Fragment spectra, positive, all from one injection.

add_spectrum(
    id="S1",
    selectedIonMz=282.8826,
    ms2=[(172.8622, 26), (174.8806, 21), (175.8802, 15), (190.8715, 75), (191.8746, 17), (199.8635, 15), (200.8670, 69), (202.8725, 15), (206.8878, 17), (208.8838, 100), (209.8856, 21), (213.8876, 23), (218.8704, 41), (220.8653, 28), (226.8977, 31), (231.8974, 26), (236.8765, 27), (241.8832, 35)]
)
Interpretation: Likely inorganic or metal-containing ion. Estimated probability 0.80. Retention 992 s.

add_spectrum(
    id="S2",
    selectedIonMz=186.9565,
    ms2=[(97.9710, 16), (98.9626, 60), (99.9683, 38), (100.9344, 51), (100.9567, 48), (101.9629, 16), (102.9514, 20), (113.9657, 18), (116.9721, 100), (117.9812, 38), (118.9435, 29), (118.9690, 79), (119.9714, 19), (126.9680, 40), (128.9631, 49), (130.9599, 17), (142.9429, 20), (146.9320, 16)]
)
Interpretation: Likely inorganic or metal-containing ion. Estimated probability 0.80. Retention 987 s.

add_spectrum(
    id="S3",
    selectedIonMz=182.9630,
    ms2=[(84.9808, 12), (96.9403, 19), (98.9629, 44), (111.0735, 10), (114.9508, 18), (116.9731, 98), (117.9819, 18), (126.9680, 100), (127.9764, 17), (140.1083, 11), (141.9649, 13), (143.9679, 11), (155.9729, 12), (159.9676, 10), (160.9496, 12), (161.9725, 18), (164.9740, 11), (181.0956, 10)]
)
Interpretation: Likely inorganic or metal-containing ion. A better scan would help confirm this. Estimated probability 0.72. Retention 976 s.

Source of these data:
Species: Homo sapiens
MS platform: maXis
Study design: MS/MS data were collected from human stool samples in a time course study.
Method: maXis instrument, MS/MS
Material: stool
Project: Human Stool Study from Human Stool
Repository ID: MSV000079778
